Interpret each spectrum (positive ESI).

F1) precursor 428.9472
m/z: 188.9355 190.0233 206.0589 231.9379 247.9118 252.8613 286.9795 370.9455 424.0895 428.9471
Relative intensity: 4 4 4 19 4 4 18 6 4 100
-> Reads as inorganic or metal-containing ion. (p = 0.65). tR 18 s.

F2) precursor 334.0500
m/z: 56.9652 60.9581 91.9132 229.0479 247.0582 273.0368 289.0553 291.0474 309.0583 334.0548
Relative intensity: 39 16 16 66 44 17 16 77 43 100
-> No confident formula. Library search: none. tR 24 s.

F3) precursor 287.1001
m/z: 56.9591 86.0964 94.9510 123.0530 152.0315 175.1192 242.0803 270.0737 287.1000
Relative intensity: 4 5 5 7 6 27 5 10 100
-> Composition C13H16N2NaO4+; not identified further. tR 111 s.

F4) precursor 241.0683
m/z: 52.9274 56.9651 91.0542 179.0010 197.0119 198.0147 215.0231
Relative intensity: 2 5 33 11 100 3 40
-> Composition C9H14NaO6+; not identified further. A better scan would help confirm this. Some main peaks are unassigned, so the spectrum may be mixed. tR 179 s.

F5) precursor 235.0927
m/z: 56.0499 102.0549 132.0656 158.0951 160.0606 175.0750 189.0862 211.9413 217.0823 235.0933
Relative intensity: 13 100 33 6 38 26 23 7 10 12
assignment: [C3H6N+] [C4H8NO2+] [C5H10NO3+] - [C6H10NO4+ loss of C2H5NO2] - [C7H13N2O4+ loss of CH2O2] - [C8H13N2O5+ loss of H2O] [precursor]
-> Tentatively Ethylenediaminetriacetic acid, O=C(O)CNCCN(CC(=O)O)CC(=O)O (C8H14N2O6, [M+H]+). Likely class: Carboxylic acids and derivatives. (p = 0.70). tR 184 s.
Chance of each structure for C8H14N2O6 [M+H]+: Ethylenediaminetriacetic acid, O=C(O)CNCCN(CC(=O)O)CC(=O)O: 70%; other: 30%

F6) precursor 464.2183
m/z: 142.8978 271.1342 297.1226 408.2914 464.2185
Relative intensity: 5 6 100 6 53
assignment: - - [C17H17N2O3+] - [precursor]
-> Best ion formula, uncertain: C26H30N3O5+. (p = 0.88). tR 234 s.

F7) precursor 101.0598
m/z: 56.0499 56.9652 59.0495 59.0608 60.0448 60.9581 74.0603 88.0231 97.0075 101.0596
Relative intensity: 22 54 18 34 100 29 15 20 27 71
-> Losses from the precursor: C2H2O to 59.0495. Low-mass fragments fit 60.0448 C2H6NO+, 59.0608 C2H7N2+, 59.0495 C3H7O+, 56.0499 C3H6N+. No confident formula. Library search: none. tR 244 s.

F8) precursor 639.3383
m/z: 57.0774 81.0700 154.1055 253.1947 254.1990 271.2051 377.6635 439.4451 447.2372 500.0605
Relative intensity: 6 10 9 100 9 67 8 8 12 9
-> Low-mass fragments fit 81.0700 C6H9+. Ranked ion formulas (unconfirmed): C33H51O12+ (56% of fragment height). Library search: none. tR 281 s.

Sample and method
Source: Homo sapiens
Instrument: Q Exactive
Preparation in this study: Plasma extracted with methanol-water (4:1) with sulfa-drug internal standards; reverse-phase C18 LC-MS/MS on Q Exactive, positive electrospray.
Run details: time: Visit1; method: C18 positive mode Q Exactive; sampling clock time: 23:15; material: blood plasma; clinical group: sleep deprivation; extract: methanol-water (4:1)
Data set: ONR Primary - Human-Plasma
